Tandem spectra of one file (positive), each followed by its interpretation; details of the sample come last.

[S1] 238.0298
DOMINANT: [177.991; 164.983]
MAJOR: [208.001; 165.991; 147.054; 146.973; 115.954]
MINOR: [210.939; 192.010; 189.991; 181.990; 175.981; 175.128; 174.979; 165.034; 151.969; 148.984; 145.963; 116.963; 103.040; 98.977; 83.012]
By mass alone: 83.012 C4H3O2+. No formula scored well. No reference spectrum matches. Retention time: 50 s.

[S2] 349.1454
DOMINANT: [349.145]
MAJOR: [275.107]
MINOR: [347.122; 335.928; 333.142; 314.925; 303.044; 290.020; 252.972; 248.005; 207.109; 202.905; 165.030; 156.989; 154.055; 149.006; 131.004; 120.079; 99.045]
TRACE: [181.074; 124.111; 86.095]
By mass alone: 124.111 C8H14N+, 99.045 C5H7O2+, 86.095 C5H12N+. No formula scored well. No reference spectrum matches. Retention time: 120 s.

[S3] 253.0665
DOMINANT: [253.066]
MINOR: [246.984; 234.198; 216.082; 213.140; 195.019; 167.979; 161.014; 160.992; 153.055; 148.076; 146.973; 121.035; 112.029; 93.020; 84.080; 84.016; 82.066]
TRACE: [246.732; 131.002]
No formula scored well. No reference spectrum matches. Retention time: 50 s.

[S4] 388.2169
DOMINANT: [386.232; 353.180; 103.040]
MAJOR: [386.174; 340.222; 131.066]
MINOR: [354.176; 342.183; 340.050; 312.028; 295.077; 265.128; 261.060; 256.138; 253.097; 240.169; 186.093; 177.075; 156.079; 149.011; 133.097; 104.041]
Neutral losses: H2O + NH3 to 353.180. By mass alone: 133.097 C5H13N2O2+, 103.040 C4H7O3+. No formula scored well. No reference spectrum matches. Retention time: 136 s.

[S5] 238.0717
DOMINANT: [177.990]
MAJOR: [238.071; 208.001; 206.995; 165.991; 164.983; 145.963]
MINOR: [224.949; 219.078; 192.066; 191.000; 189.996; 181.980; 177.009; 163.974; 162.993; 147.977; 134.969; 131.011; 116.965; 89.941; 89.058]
Best ion formula, uncertain: C11H12NO5+. A better scan would help confirm this. Retention time: 54 s.

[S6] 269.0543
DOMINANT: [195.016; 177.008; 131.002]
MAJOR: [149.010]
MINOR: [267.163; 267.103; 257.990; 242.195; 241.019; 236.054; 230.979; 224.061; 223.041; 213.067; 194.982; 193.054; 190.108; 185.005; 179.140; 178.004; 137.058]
Reads as metal adduct ion. A better scan would help confirm this. Retention time: 81 s.

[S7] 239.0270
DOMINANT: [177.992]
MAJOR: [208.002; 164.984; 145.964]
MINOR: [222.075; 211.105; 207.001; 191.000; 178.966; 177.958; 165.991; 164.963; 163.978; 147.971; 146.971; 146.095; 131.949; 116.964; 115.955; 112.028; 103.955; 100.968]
Neutral losses: CH4O to 207.001. No formula scored well. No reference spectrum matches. Retention time: 68 s.

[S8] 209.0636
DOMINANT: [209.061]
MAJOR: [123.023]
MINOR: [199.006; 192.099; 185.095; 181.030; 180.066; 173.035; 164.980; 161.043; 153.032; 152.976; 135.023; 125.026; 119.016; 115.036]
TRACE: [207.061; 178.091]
Best ion formula, uncertain: C10H10NO4+. What was isolated is the M+1 isotope of that ion. Retention time: 107 s.

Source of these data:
Sample origin: Homo sapiens
MS platform: maXis impact HD
Sample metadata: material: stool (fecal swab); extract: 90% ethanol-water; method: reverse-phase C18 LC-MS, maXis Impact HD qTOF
Dataset: American Gut Phase 1 - Metabolomics
MassIVE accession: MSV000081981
